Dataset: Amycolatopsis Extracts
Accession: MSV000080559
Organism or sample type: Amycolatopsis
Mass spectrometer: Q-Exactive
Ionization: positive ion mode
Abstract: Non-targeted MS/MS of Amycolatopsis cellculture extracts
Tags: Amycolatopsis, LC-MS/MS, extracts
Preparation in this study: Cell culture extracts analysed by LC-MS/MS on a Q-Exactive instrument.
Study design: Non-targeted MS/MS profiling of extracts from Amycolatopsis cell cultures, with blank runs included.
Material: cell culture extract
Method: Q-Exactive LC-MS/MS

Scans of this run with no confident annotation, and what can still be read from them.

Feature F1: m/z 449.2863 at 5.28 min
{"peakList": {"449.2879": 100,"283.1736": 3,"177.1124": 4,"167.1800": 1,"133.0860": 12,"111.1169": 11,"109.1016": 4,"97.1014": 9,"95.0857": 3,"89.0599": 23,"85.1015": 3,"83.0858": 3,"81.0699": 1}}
By mass alone: 133.0860 C6H13O3+, 111.1169 C8H15+, 109.1016 C8H13+, 97.1014 C7H13+, 95.0857 C7H11+, 89.0599 C4H9O2+, 85.1015 C6H13+, 83.0858 C6H11+. Commonly read as 133.0860 (polyethylene glycol unit), 89.0599 (polyethylene glycol unit), though other structures fit. Formula candidates: C21H41N2O8+, score 0.33. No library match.

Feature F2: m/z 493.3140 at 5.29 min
{"peakList": {"493.3138": [100, "precursor"],"447.3488": 1,"339.2888": 6,"327.2014": 2,"177.1126": 6,"155.0105": 2,"133.0860": 24,"123.1172": [1, "C9H15+"],"111.1170": [13, "C8H15+"],"109.1013": [4, "C8H13+"],"97.1015": [12, "C7H13+"],"95.0856": [4, "C7H11+"],"89.0599": 32,"87.0442": [2, "C4H7O2+"],"85.1015": [3, "C6H13+"],"83.0858": [5, "C6H11+"],"81.0701": [2, "C6H9+"]}}
[M+Na]+ of C26H46O7, probably CC(C)(C)CC(C)(C)c1ccc(OCCOCCOCCOCCOCCOCCO)cc1. Another ion of the same compound would help confirm this.

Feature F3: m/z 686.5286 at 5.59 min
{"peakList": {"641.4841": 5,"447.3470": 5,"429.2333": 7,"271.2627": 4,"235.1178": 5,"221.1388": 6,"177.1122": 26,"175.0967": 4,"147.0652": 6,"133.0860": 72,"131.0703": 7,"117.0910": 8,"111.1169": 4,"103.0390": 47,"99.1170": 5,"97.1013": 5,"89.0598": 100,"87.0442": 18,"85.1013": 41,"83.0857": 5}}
By mass alone: 103.0390 C4H7O3+, 99.1170 C7H15+, 89.0598 C4H9O2+, 87.0442 C4H7O2+, 85.1013 C6H13+. Commonly read as 89.0598 (polyethylene glycol unit), though other structures fit. Formula: undetermined. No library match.

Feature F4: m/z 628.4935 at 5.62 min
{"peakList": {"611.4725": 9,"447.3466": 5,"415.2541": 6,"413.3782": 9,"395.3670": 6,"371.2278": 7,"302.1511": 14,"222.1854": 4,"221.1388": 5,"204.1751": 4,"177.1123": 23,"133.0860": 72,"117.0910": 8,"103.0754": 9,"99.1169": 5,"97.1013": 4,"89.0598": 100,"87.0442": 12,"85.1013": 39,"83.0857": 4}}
By mass alone: 99.1169 C7H15+, 89.0598 C4H9O2+, 87.0442 C4H7O2+, 85.1013 C6H13+. Commonly read as 89.0598 (polyethylene glycol unit), though other structures fit. Formula: undetermined. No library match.

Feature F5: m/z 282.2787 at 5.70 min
{"peakList": {"282.2785": [100, "precursor"],"265.2524": [34, "C18H33O+ (NH3 lost)"],"247.2420": [39, "C18H31+ (H2O + NH3 lost)"],"191.1795": 6,"177.1638": 7,"165.1641": [4, "C12H21+"],"163.1482": 12,"156.1383": [5, "C9H18NO+"],"153.1275": [6, "C10H17O+"],"151.1484": [5, "C11H19+"],"149.1326": [21, "C11H17+"],"142.1227": [6, "C8H16NO+"],"139.1118": [9, "C9H15O+"],"137.1324": [6, "C10H17+"],"135.1169": [27, "C10H15+"],"134.0966": 6,"128.1071": [13, "C7H14NO+"],"125.1323": [6, "C9H17+"],"125.0962": [11, "C8H13O+"],"123.1169": [10, "C9H15+"],"121.1013": [24, "C9H13+"],"114.0914": [20, "C6H12NO+"],"111.1169": [23, "C8H15+"],"111.0806": [15, "C7H11O+"],"109.1013": [22, "C8H13+"],"107.0856": [14, "C8H11+"],"100.0758": [19, "C5H10NO+"],"97.1013": [50, "C7H13+"],"97.0649": [15, "C6H9O+"],"95.0856": [33, "C7H11+"],"93.0700": [13, "C7H9+"],"86.0602": [9, "C4H8NO+"],"85.1014": [10, "C6H13+"],"83.0857": [52, "C6H11+"],"81.0701": [28, "C6H9+"],"79.0544": [4, "C6H7+"]}}
Tentatively the lipid FA 18:1 amide (C18H35NO, [M+H]+).

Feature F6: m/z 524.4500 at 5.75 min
{"peakList": {"524.4516": [6, "precursor"],"479.3951": [8, "C26H55O7+ (C2H7N lost)"],"447.3479": 7,"443.3525": 8,"421.3520": [8, "C23H49O6+"],"283.1750": [11, "C12H27O7+"],"267.1428": [5, "C11H23O7+"],"239.1491": [7, "C10H23O6+"],"209.1022": [11, "C8H17O6+"],"191.0916": [7, "C8H15O5+"],"183.2109": [12, "C13H27+"],"177.1123": 9,"163.0966": [11, "C7H15O4+"],"155.1428": [5, "C10H19O+"],"149.0234": 19,"137.1325": [6, "C10H17+"],"133.0859": 27,"131.0702": [5, "C6H11O3+"],"127.1483": [5, "C9H19+"],"117.0912": [7, "C6H13O2+"],"113.1326": [8, "C8H17+"],"111.1170": [5, "C8H15+"],"109.1013": [5, "C8H13+"],"103.0390": [29, "C4H7O3+"],"99.1169": [9, "C7H15+"],"97.1014": [5, "C7H13+"],"95.0854": [5, "C7H11+"],"89.0598": 47,"87.0442": [100, "C4H7O2+"],"85.1013": [64, "C6H13+"],"83.0857": [6, "C6H11+"],"81.0702": [5, "C6H9+"]}}
[M+NH4]+ of C28H58O7; a weak lead is CCCCCCCCCCCCCCCCOCCOCCOCCOCCOCCOCCO or something close to it.
Candidates for C28H58O7 [M+NH4]+, with the chance of each: CCCCCCCCCCCCCCCCOCCOCCOCCOCCOCCOCCO 29%; other 71%

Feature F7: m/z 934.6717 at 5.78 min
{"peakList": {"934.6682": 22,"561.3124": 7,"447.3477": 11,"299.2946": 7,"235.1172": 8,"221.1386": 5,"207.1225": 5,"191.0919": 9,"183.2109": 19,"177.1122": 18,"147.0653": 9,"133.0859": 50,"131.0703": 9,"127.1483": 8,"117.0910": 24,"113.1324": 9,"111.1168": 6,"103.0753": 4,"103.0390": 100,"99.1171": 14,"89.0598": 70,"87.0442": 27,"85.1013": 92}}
By mass alone: 127.1483 C9H19+, 113.1324 C8H17+, 111.1168 C8H15+, 103.0390 C4H7O3+, 99.1171 C7H15+, 89.0598 C4H9O2+, 87.0442 C4H7O2+, 85.1013 C6H13+. Commonly read as 89.0598 (polyethylene glycol unit), though other structures fit. Formula: undetermined. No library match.

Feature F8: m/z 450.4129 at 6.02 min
{"peakList": {"447.3471": 8,"433.3893": [13, "C25H53O5+ (NH3 lost)"],"415.3571": 100,"397.3465": 12,"373.3466": 4,"361.3315": [4, "C21H45O4+ (C4H11NO lost)"],"357.3157": 4,"355.3361": 8,"339.3048": 4,"289.2732": [10, "C17H37O3+"],"183.2108": [8, "C13H27+"],"173.1325": [4, "C13H17+"],"161.1174": [5, "C8H17O3+"],"161.0964": 7,"151.0966": [9, "C6H15O4+"],"145.1224": [6, "C8H17O2+"],"133.0860": 13,"127.1481": [5, "C9H19+"],"121.0648": [16, "C8H9O+"],"117.0910": [14, "C6H13O2+"],"113.1324": [6, "C8H17+"],"111.1169": [8, "C8H15+"],"107.0703": [30, "C4H11O3+"],"99.1169": [9, "C7H15+"],"97.1012": [9, "C7H13+"],"95.0856": [4, "C7H11+"],"89.0598": 75,"87.0442": [9, "C4H7O2+"],"85.1013": [58, "C6H13+"],"83.0857": [7, "C6H11+"]}}
Likely formula C25H52O5 ([M+NH4]+, ion C25H56NO5+).

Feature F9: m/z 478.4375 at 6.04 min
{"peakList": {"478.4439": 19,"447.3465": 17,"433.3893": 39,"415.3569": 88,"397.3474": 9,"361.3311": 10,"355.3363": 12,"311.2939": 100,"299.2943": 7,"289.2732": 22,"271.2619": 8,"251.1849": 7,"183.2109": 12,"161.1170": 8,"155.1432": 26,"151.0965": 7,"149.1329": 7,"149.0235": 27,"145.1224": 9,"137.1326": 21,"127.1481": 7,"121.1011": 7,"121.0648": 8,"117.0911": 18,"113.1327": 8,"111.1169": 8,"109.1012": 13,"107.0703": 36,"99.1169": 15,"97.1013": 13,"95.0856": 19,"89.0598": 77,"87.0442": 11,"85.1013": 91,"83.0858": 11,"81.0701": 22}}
By mass alone: 155.1432 C10H19O+, 149.1329 C11H17+, 145.1224 C8H17O2+, 137.1326 C10H17+, 127.1481 C9H19+, 121.1011 C9H13+, 117.0911 C6H13O2+, 113.1327 C8H17+, 111.1169 C8H15+, 109.1012 C8H13+, 107.0703 C4H11O3+, 99.1169 C7H15+, 97.1013 C7H13+, 95.0856 C7H11+, 89.0598 C4H9O2+, 87.0442 C4H7O2+, 85.1013 C6H13+, 83.0858 C6H11+, 81.0701 C6H9+. Commonly read as 89.0598 (polyethylene glycol unit), though other structures fit. Formula candidates: C29H56N3O2+, score 0.13. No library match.

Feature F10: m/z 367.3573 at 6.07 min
{"peakList": {"367.3586": [32, "precursor"],"349.3455": [32, "C24H45O+ (H2O lost)"],"331.3360": [42, "C24H43+ (2 H2O lost)"],"233.2270": 12,"209.1898": [10, "C14H25O+"],"205.1952": 18,"195.1752": [11, "C13H23O+"],"191.1796": [21, "C14H23+"],"181.1587": [11, "C12H21O+"],"177.1639": [26, "C13H21+"],"167.1433": [18, "C11H19O+"],"165.1636": [6, "C12H21+"],"163.1484": [40, "C12H19+"],"153.1277": [31, "C10H17O+"],"151.1481": [6, "C11H19+"],"149.1327": [50, "C11H17+"],"139.1119": [38, "C9H15O+"],"137.1322": [19, "C10H17+"],"135.1168": [68, "C10H15+"],"129.0910": [7, "C7H13O2+"],"125.0961": [35, "C8H13O+"],"123.1169": [43, "C9H15+"],"121.1013": [60, "C9H13+"],"111.1169": [34, "C8H15+"],"111.0804": [22, "C7H11O+"],"109.1012": [72, "C8H13+"],"107.0855": [37, "C8H11+"],"97.1013": [85, "C7H13+"],"97.0649": [29, "C6H9O+"],"95.0856": [100, "C7H11+"],"93.0698": [33, "C7H9+"],"85.1013": [83, "C6H13+"],"85.0650": [6, "C5H9O+"],"83.0857": [91, "C6H11+"],"81.0701": [73, "C6H9+"],"79.0545": [11, "C6H7+"]}}
Tentatively the lipid FA 24:1 (C24H46O2, [M+H]+).

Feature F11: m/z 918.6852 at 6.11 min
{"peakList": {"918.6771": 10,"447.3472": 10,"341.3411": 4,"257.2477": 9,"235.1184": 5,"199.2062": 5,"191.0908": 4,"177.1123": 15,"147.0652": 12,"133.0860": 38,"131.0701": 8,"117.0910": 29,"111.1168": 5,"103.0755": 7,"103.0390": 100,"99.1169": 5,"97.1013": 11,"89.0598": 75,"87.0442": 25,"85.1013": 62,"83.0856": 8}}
By mass alone: 111.1168 C8H15+, 103.0755 C5H11O2+, 103.0390 C4H7O3+, 99.1169 C7H15+, 97.1013 C7H13+, 89.0598 C4H9O2+, 87.0442 C4H7O2+, 85.1013 C6H13+, 83.0856 C6H11+. Commonly read as 89.0598 (polyethylene glycol unit), though other structures fit. Formula: undetermined. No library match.

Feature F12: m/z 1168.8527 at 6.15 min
{"peakList": {"447.3455": [4, "C28H47O4+"],"177.1123": [16, "C8H17O4+"],"161.1174": [4, "C8H17O3+"],"133.0859": [55, "C6H13O3+"],"131.0703": [6, "C6H11O3+"],"117.0910": [15, "C6H13O2+"],"111.1169": [4, "C8H15+"],"97.1012": [6, "C7H13+"],"89.0598": [100, "C4H9O2+"],"87.0442": [25, "C4H7O2+"],"85.1013": [15, "C6H13+"],"83.0857": [4, "C6H11+"]}}
[M+NH4]+ of C58H118O21; a weak lead is CCCCCCCCCCCCCCCCCCOCCOCCOCCOCCOCCOCCOCCOCCOCCOCCOCCOCCOCCOCCOCCOCCOCCOCCOCCOCCO or something close to it.
Candidates for C58H118O21 [M+NH4]+, with the chance of each: CCCCCCCCCCCCCCCCCCOCCOCCOCCOCCOCCOCCOCCOCCOCCOCCOCCOCCOCCOCCOCCOCCOCCOCCOCCOCCO 53%; other 47%

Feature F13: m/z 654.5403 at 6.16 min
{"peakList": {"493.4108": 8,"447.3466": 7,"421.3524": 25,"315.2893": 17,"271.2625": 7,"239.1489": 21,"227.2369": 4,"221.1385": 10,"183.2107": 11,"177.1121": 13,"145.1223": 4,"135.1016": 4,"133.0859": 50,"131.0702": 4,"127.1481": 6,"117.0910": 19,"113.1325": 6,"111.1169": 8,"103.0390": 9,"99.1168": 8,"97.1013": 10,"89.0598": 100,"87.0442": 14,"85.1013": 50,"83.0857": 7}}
By mass alone: 127.1481 C9H19+, 113.1325 C8H17+, 111.1169 C8H15+, 103.0390 C4H7O3+, 99.1168 C7H15+, 97.1013 C7H13+, 89.0598 C4H9O2+, 87.0442 C4H7O2+, 85.1013 C6H13+, 83.0857 C6H11+. Commonly read as 89.0598 (polyethylene glycol unit), though other structures fit. Formula: undetermined. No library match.

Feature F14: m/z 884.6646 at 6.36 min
{"peakList": {"884.6673": [11, "precursor"],"303.1538": 6,"302.1510": [10, "C18H22O4+•"],"255.2319": [8, "C16H31O2+"],"227.2007": [100, "C14H27O2+"],"199.1695": [10, "C12H23O2+"],"171.1378": [6, "C10H19O2+"]}}
Likely formula C46H90O14 ([M+NH4]+, ion C46H94NO14+).
Candidates for C46H90O14 [M+NH4]+, with the chance of each: CCCCCCCCCCCC(=O)OCCOCCOCCOCCOCCOCCOCCOCCOCCOCCOCCOC(=O)CCCCCCCCCCC 30%; CCCCCCCCCCCCCC(=O)OCCOCCOCCOCCOCCOCCOCCOCCOCCOCCOCCOC(=O)CCCCCCCCC (in silico) 8%; other 62%

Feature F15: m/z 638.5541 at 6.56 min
{"peakList": {"519.4682": 44,"518.4694": [12, "C34H62O3+•"],"477.4149": [7, "C27H57O6+"],"447.3463": 6,"405.3571": [25, "C23H49O5+"],"333.2992": [12, "C19H41O4+"],"315.2894": [10, "C19H39O3+"],"311.2939": [60, "C20H39O2+"],"283.2628": [61, "C18H35O2+"],"211.2420": [5, "C15H31+"],"195.1227": [24, "C8H19O5+"],"183.2109": [8, "C13H27+"],"177.1124": 14,"151.0966": [26, "C6H15O4+"],"145.1223": [8, "C8H17O2+"],"133.0861": 33,"117.0909": [8, "C6H13O2+"],"113.1323": [6, "C8H17+"],"111.1168": [7, "C8H15+"],"109.1013": [5, "C8H13+"],"107.0702": [4, "C4H11O3+"],"101.0962": [5, "C6H13O+"],"99.1168": [8, "C7H15+"],"97.1011": [11, "C7H13+"],"95.0856": [5, "C7H11+"],"89.0598": 100,"87.0442": [12, "C4H7O2+"],"85.1013": [47, "C6H13+"],"83.0856": [8, "C6H11+"]}}
Tentative composition C35H76NO8+. This scan alone may not settle the call.
Candidates for C35H72O8 [M+NH4]+, with the chance of each: CCCCCCCCCCCCCCOCC(C)OCC(C)OCC(C)OCC(C)OCC(C)OCC(C)OCC(C)O (in silico) 11%; other 89%

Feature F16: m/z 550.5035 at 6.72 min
{"peakList": {"447.3472": 7,"317.3048": [20, "C19H41O3+"],"299.2935": [10, "C19H39O2+"],"298.3470": [18, "C20H44N+"],"165.0545": 7,"161.1174": [6, "C8H17O3+"],"145.1223": [14, "C8H17O2+"],"133.0859": 7,"107.0704": [44, "C4H11O3+"],"103.0754": [5, "C5H11O2+"],"97.1013": [7, "C7H13+"],"95.0856": [5, "C7H11+"],"89.0599": 100,"87.0443": [13, "C4H7O2+"],"85.1014": [35, "C6H13+"],"83.0858": [7, "C6H11+"]}}
Likely formula C31H64O6 ([M+NH4]+, ion C31H68NO6+). This scan alone may not settle the call.
Candidates for C31H64O6 [M+NH4]+, with the chance of each: CCCCCCCCCCCCCCCCOCC(C)OCC(C)OCC(C)OCC(C)OCC(C)O (in silico) 15%; other 85%
